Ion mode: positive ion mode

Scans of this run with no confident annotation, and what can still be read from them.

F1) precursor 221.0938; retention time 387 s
- Peak: 92.0483 / 137 "C6H6N+"
- Peak: 106.0637 / 246 "C7H8N+"
- Peak: 117.0692 / 94 "C9H9+"
- Peak: 121.0640 / 171 "C8H9O+"
- Peak: 124.0763 / 100 "C7H10NO+ (C4H3NO2 lost)"
- Peak: 130.0662 / 229 "C9H8N+ (C2H5NO3 lost)"
- Peak: 132.0618 / 103
- Peak: 132.9979 / 131
- Peak: 133.0633 / 100 "C9H9O+ (C2H4N2O2 lost)"
- Peak: 133.0715 / 117
- Peak: 148.0953 / 100
- Peak: 158.0585 / 94 "C10H8NO+ (CH5NO2 lost)"
- Peak: 161.0758 / 131
- Peak: 162.0793 / 160
- Peak: 173.0801 / 97
- Peak: 203.0813 / 1000 "C11H11N2O2+ (H2O lost)"
- Peak: 203.1008 / 169
- Peak: 204.0844 / 234
Best ion formula, uncertain: C11H13N2O3+. (p = 0.66)

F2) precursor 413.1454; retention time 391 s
- Peak: 84.0467 / 375
- Peak: 103.0533 / 410 "C8H7+"
- Peak: 116.0725 / 257 "C5H10NO2+"
- Peak: 118.0865 / 639 "C5H12NO2+"
- Peak: 130.0518 / 1000
- Peak: 130.0674 / 389
- Peak: 136.0575 / 646
- Peak: 136.0729 / 250 "C3H10N3O3+"
- Peak: 153.0619 / 292
- Peak: 154.0787 / 444
- Peak: 161.0712 / 271 "C9H9N2O+"
- Peak: 162.0464 / 701
- Peak: 279.1238 / 431
- Peak: 280.0839 / 375
- Peak: 281.0995 / 944 "C10H13N6O4+"
- Peak: 359.1677 / 257
- Peak: 377.1674 / 618
- Peak: 386.1121 / 264
[M+H]+ of C15H20N6O8; a weak lead is N6-Threonylcarbamoyladenosine, CC(O)C(NC(=O)Nc1ncnc2c1ncn2C1OC(CO)C(O)C1O)C(=O)O or something close to it. (p = 0.58).
Chance of each structure for C15H20N6O8 [M+H]+: N6-Threonylcarbamoyladenosine, CC(O)C(NC(=O)Nc1ncnc2c1ncn2C1OC(CO)C(O)C1O)C(=O)O 43% | other 57%

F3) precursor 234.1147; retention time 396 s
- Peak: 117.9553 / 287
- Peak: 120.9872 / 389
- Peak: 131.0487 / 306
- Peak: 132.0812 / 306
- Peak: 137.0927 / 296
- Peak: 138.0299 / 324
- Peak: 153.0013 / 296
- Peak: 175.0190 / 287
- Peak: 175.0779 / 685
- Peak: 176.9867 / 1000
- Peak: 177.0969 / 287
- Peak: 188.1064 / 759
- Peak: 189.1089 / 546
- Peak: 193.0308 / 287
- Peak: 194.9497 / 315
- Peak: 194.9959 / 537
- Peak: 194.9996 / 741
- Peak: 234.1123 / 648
Best ion formula, uncertain: C13H16NO3+. Much of the strong signal is not assigned to this ion.
